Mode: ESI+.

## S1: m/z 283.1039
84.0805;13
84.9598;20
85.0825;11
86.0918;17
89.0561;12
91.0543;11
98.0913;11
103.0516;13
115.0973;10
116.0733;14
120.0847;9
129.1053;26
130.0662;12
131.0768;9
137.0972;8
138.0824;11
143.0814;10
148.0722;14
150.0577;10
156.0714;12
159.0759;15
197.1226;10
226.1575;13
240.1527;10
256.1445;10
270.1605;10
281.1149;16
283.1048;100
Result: Composition C14H16N2NaO3+; not identified further. Another ion of the same compound would help confirm this. Some main peaks are unassigned, so the spectrum may be mixed. Elutes at 89 s.

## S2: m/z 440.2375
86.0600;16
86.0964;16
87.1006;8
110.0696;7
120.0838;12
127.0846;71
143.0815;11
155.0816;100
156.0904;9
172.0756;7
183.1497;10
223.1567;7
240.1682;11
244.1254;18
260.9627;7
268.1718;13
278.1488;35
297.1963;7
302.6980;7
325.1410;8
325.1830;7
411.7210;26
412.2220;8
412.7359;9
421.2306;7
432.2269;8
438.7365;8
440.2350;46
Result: Fragments with one fitting formula: 86.0964 C5H12N+, 86.0600 C4H8NO+. No confident formula. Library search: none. Elutes at 89 s.

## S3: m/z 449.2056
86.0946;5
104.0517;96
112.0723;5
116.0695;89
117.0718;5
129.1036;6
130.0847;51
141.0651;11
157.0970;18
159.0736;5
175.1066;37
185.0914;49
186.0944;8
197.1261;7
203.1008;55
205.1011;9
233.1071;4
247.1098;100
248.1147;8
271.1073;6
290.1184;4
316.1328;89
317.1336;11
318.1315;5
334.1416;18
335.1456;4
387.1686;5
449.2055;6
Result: Likely CSCCC(NC(=O)C(NC(=O)C(N)C(C)O)C(C)O)C(=O)N1CCCC1C(=O)O or a close isomer (C18H32N4O7S, [M+H]+). Elutes at 93 s.
Peak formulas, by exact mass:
104.0517 C4H10NS+
116.0695 C5H10NO2+
141.0651 C6H9N2O2+
157.0970 C7H13N2O2+
175.1066 C7H15N2O3+
185.0914 C8H13N2O3+
203.1008 C8H15N2O4+
247.1098 C10H19N2O3S+
290.1184 C16H20NO2S+ loss of C2H13N3O5
316.1328 C13H22N3O4S+ loss of C5H11NO3
334.1416 C13H24N3O5S+ loss of C5H9NO2
387.1686 C16H27N4O5S+ loss of C2H6O2
449.2055 precursor
Chance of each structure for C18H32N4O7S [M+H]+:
CSCCC(NC(=O)C(NC(=O)C(N)C(C)O)C(C)O)C(=O)N1CCCC1C(=O)O (78%)
none of these (22%)

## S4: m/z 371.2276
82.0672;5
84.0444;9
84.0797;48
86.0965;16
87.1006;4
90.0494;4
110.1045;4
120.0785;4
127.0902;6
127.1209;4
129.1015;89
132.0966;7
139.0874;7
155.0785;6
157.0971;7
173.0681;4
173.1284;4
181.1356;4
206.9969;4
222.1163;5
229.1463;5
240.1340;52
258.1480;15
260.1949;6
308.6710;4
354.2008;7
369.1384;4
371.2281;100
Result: Ion formula probably C17H31N4O5+. This scan alone may not settle the call. Elutes at 95 s.
Peak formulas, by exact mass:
84.0444 C4H6NO+
84.0797 C5H10N+
86.0965 C5H12N+
157.0971 C7H13N2O2+
173.1284 C8H17N2O2+ loss of C9H14N2O3
240.1340 C11H18N3O3+ loss of C6H13NO2
258.1480 C16H20NO2+ loss of CH11N3O3
260.1949 C12H26N3O3+ loss of C5H5NO2
354.2008 C17H28N3O5+ loss of NH3
371.2281 precursor

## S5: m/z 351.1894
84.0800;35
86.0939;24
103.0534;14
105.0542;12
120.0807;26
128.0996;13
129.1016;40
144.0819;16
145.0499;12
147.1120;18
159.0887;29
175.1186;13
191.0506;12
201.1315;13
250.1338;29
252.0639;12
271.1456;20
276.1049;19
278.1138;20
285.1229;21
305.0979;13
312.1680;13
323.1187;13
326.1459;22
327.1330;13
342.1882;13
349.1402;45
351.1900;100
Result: Ion formula probably C16H28N2NaO5+. Another ion of the same compound would help confirm this. Elutes at 96 s.

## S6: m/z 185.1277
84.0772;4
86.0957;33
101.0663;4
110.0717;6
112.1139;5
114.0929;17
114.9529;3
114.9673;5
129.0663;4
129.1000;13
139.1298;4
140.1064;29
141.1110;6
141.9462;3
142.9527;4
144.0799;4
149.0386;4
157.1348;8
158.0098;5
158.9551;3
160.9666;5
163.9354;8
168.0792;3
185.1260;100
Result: Precursor loses CH3NO to 140.1064. Fragments with one fitting formula: 86.0957 C5H12N+. No confident formula. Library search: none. Elutes at 97 s.

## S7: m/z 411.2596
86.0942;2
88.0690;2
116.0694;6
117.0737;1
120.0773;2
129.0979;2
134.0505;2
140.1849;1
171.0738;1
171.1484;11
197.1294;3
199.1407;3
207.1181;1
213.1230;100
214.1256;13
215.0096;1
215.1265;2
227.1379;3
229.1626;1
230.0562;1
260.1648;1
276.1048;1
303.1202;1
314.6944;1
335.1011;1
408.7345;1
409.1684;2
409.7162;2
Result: Likely CC(C)C(N)C(=O)NC(C(=O)N1CCCC1C(=O)N1CCCC1C(=O)O)C(C)C or a close isomer (C20H34N4O5, [M+H]+). Likely class: Polypeptides. Elutes at 97 s.
Peak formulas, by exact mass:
116.0694 C5H10NO2+
171.1484 C9H19N2O+
213.1230 C10H17N2O3+ loss of C10H18N2O2
Chance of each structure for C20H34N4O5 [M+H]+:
CC(C)C(N)C(=O)NC(C(=O)N1CCCC1C(=O)N1CCCC1C(=O)O)C(C)C (76%)
none of these (24%)

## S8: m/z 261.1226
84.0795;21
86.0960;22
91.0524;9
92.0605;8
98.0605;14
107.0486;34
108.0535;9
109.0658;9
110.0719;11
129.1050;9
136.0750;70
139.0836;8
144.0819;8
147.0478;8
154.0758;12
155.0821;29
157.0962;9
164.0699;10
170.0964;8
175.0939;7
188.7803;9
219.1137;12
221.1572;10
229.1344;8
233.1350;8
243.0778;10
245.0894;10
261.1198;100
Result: Ranked ion formulas (unconfirmed): C14H17N2O3+ 0.72. Assuming C14H17N2O3+: peaks explained: 245.0894 C13H13N2O3+, 219.1137 C12H15N2O2+, 170.0964 C12H12N+, 164.0699 C9H10NO2+, 157.0962 C7H13N2O2+, 155.0821 C7H11N2O2+, 136.0750 C8H10NO+, 107.0486 C7H7O+, 98.0605 C5H8NO+, 86.0960 C5H12N+, 84.0795 C5H10N+. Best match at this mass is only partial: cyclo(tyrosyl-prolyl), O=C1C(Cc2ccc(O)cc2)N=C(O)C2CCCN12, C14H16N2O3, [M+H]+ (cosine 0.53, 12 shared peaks). Elutes at 98 s.

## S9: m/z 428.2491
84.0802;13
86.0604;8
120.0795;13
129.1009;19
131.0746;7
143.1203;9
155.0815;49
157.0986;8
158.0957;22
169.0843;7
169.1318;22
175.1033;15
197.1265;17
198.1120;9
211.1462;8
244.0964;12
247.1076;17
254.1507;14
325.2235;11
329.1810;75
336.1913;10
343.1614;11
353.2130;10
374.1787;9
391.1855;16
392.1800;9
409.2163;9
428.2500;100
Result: Likely CC(C)C(N)C(=O)N1CCCC1C(=O)NCC(=O)NC(C(=O)NCC(=O)O)C(C)C or a close isomer (C19H33N5O6, [M+H]+). Elutes at 99 s.
Peak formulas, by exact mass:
84.0802 C5H10N+
86.0604 C4H8NO+
155.0815 C7H11N2O2+
158.0957 C11H12N+
198.1120 C10H16NO3+
211.1462 C16H19+
325.2235 C16H29N4O3+ loss of C3H5NO3
329.1810 C14H25N4O5+ loss of C5H9NO
336.1913 C17H26N3O4+ loss of C2H8N2O2
343.1614 C14H23N4O6+ loss of C5H11N
428.2500 precursor
Chance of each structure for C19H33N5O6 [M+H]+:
CC(C)C(N)C(=O)N1CCCC1C(=O)NCC(=O)NC(C(=O)NCC(=O)O)C(C)C (71%)
none of these (29%)

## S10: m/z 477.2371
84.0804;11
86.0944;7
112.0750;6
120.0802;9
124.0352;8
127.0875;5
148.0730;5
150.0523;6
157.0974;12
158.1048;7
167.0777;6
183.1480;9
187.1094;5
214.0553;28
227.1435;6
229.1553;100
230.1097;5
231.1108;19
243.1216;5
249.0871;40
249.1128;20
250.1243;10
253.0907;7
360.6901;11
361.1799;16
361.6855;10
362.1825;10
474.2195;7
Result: Likely formula C20H36N4O7S ([M+H]+, ion C20H37N4O7S+). This scan alone may not settle the call. Elutes at 99 s.
Peak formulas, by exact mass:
84.0804 C5H10N+
112.0750 C6H10NO+
157.0974 C7H13N2O2+
183.1480 C10H19N2O+
227.1435 C16H19O+
229.1553 C11H21N2O3+
231.1108 C13H15N2O2+
249.0871 C12H13N2O4+
250.1243 C14H20NOS+
361.1799 C16H29N2O5S+ loss of C4H8N2O2
362.1825 C19H26N2O5+•
Chance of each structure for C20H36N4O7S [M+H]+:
CCC(C)C(NC(=O)C1CCCN1C(=O)C(CCS(C)=O)NC(=O)C(N)C(C)O)C(=O)O (in silico) (7%)
CC(C)CC(NC(=O)C1CCCN1C(=O)C(CCS(C)=O)NC(=O)C(N)C(C)O)C(=O)O (in silico) (3%)
none of these (90%)

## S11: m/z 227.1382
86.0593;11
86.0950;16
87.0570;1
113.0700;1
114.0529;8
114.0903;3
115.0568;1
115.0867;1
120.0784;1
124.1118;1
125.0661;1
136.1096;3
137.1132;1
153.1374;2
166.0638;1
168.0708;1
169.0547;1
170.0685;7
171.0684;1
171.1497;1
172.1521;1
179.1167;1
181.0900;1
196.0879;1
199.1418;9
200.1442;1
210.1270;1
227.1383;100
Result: Tentatively cyclo(L-Leu-L-4-Hyp), CC(C)CC1NC(=O)C2CC(O)CN2C1=O or a related isomer (C11H18N2O3, [M+H]+). Elutes at 99 s.
Peak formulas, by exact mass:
86.0593 C4H8NO+ loss of C7H11NO2
86.0950 C5H12N+ loss of C6H7NO3
113.0700 C5H9N2O+ loss of C6H10O2
114.0903 C6H12NO+ loss of C5H7NO2
115.0867 C5H11N2O+ loss of C6H8O2
153.1374 C9H17N2+ loss of C2H2O3
170.0685 C7H10N2O3+•
171.1497 C9H19N2O+ loss of C2O2
227.1383 precursor
Chance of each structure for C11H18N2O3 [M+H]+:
CCC(C)C1NC(=O)C2CC(O)CN2C1=O (8%)
cyclo(L-Leu-L-4-Hyp), CC(C)CC1NC(=O)C2CC(O)CN2C1=O (6%)
none of these (86%)

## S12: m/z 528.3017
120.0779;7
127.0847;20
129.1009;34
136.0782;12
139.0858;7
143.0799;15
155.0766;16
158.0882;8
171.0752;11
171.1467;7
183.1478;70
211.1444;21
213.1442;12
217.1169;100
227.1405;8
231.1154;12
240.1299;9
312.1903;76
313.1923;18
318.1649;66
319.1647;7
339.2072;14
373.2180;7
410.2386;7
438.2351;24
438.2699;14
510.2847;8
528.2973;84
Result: Likely formula C24H41N5O8 ([M+H]+, ion C24H42N5O8+). This scan alone may not settle the call. Elutes at 100 s.
Peak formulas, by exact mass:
139.0858 C7H11N2O+
171.0752 C7H11N2O3+
183.1478 C10H19N2O+
211.1444 C11H19N2O2+
217.1169 C9H17N2O4+
231.1154 C18H15+
240.1299 C6H18N5O5+
312.1903 C15H26N3O4+
318.1649 C13H24N3O6+
319.1647 C17H23N2O4+
339.2072 C21H27N2O2+ loss of C3H15N3O6
410.2386 C19H32N5O5+ loss of C5H10O3
438.2351 C20H32N5O6+ loss of C4H10O2
438.2699 C21H36N5O5+ loss of C3H6O3
528.2973 precursor

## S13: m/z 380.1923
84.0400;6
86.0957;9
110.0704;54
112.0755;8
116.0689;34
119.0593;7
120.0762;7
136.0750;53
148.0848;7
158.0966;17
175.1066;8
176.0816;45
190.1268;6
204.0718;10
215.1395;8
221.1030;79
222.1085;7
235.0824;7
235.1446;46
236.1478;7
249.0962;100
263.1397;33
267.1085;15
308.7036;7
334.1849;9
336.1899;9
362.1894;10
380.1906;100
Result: Likely formula C17H25N5O5 ([M+H]+, ion C17H26N5O5+). Elutes at 101 s.
Peak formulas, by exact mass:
86.0957 C5H12N+
110.0704 C5H8N3+
119.0593 C7H7N2+
136.0750 C8H10NO+
158.0966 C11H12N+
175.1066 C7H15N2O3+
176.0816 C9H10N3O+
204.0718 C5H10N5O4+ loss of C12H16O
215.1395 C10H19N2O3+ loss of C7H7N3O2
221.1030 C10H13N4O2+ loss of C7H13NO3
235.0824 C10H11N4O3+ loss of C7H15NO2
235.1446 C13H19N2O2+ loss of C4H7N3O3
249.0962 C11H13N4O3+ loss of C6H13NO2
263.1397 C14H19N2O3+ loss of C3H7N3O2
267.1085 C11H15N4O4+ loss of C6H11NO
334.1849 C16H24N5O3+ loss of CH2O2
380.1906 precursor

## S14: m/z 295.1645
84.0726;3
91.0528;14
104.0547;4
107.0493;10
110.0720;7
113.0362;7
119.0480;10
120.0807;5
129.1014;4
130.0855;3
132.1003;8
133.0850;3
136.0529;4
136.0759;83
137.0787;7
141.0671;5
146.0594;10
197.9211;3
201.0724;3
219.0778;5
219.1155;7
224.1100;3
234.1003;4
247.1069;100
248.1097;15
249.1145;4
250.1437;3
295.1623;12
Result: Likely H-Tyr-Leu-OH, CC(C)CC(NC(=O)C(N)Cc1ccc(O)cc1)C(=O)O or a close isomer (C15H22N2O4, [M+H]+). Likely class: Carboxylic acids and derivatives. Elutes at 102 s.
Peak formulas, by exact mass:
91.0528 C7H7+
107.0493 C7H7O+ loss of C8H16N2O3
119.0480 C8H7O+ loss of C7H16N2O3
132.1003 C6H14NO2+ loss of C9H9NO2
136.0759 C8H10NO+ loss of C7H13NO3
146.0594 C9H8NO+ loss of C6H15NO3
247.1069 C13H15N2O3+ loss of C2H8O
295.1623 precursor

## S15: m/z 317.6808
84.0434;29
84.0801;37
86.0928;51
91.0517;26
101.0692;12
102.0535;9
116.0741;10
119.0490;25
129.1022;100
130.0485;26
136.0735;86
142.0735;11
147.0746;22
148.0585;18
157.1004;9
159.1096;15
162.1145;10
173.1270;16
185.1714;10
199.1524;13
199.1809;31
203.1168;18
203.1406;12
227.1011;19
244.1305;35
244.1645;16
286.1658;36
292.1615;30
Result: Fragments with one fitting formula: 102.0535 C4H8NO2+, 84.0801 C5H10N+. No confident formula. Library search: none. Elutes at 102 s.

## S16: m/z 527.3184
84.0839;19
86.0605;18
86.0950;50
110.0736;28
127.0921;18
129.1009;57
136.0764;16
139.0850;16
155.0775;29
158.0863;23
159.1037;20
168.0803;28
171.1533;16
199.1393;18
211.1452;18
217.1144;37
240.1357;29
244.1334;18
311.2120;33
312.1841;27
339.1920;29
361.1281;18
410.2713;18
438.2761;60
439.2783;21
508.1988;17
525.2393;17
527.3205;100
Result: Fragments with one fitting formula: 136.0764 C8H10NO+, 86.0950 C5H12N+, 86.0605 C4H8NO+. No confident formula. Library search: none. Elutes at 102 s.

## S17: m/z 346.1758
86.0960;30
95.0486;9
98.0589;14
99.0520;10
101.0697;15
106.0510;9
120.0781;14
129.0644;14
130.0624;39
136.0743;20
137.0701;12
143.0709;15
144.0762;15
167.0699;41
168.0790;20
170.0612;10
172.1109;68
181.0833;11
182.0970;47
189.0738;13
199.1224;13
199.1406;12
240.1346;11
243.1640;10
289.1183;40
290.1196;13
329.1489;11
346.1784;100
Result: Precursor loses NH3 to 329.1489. Ranked ion formulas (unconfirmed): C18H24N3O4+ 0.78. The first would be C18H23N3O4 as [M+H]+. Assuming C18H24N3O4+: assigned ions: 329.1489 C18H21N2O4+, 289.1183 C15H17N2O4+, 240.1346 C11H18N3O3+, 199.1224 C13H15N2+, 182.0970 C13H12N+, 172.1109 C12H14N+, 168.0790 C12H10N+, 167.0699 C9H11O3+, 144.0762 C5H10N3O2+, 143.0709 C7H11O3+, 137.0701 C7H9N2O+, 136.0743 C8H10NO+, 129.0644 C5H9N2O2+, 101.0697 C4H9N2O+, 98.0589 C5H8NO+, 95.0486 C6H7O+, 86.0960 C5H12N+. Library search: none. Elutes at 105 s.

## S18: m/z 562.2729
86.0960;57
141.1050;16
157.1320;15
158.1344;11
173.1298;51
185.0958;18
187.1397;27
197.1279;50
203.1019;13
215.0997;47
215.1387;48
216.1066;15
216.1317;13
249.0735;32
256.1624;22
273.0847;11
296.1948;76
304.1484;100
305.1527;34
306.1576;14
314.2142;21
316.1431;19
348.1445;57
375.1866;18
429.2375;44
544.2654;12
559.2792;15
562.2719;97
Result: Likely formula C23H39N5O11 ([M+H]+, ion C23H40N5O11+). Elutes at 107 s.
Peak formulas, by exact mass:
86.0960 C5H12N+
185.0958 C13H13O+
197.1279 C10H17N2O2+
203.1019 C8H15N2O4+
215.0997 C7H13N5O3+•
215.1387 C10H19N2O3+
256.1624 C7H22N5O5+
296.1948 C15H26N3O3+
304.1484 C12H22N3O6+
316.1431 C8H22N5O8+
562.2719 precursor

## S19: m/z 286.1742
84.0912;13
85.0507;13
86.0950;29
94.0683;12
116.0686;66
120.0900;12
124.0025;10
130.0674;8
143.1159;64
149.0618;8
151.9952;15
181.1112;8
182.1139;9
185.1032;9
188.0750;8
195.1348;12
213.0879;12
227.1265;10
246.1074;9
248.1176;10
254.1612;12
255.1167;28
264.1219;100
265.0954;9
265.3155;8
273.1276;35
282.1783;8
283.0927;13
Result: Ion formula probably C13H24N3O4+. This scan alone may not settle the call. Some main peaks are unassigned, so the spectrum may be mixed. Elutes at 109 s.

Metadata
Species named by the depositors: Homo sapiens
Acquired on: maXis
Strain: Clostridium clostridioforme WAL-7855
Setting: anaerobic
Material: culture supernatant
Medium: brain heart infusion broth
Method: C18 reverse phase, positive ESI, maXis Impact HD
Extract: SPE, 100% methanol elution
Dataset: HMP cultures full set
Accession: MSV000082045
